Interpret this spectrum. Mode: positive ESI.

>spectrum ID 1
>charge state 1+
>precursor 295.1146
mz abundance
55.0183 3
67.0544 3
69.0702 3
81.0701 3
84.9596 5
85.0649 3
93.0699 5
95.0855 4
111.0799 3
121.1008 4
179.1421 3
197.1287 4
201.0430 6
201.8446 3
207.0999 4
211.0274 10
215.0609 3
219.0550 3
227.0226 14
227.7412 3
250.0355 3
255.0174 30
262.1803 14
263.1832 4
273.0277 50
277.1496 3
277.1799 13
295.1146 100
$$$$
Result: Tentative composition C11H15N6O4+. The call may need more than this one scan. Observed at 4.1 min.

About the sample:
Organism or sample type: Mus musculus
Instrument: Q Exactive
Strain: C57BL/6N
Extract: methanol-water (4:1)
Material: serum
Health: healthy
Treatment: control (no sleep deprivation)
Method: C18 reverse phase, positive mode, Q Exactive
Title: ONR Primary - plasma
MassIVE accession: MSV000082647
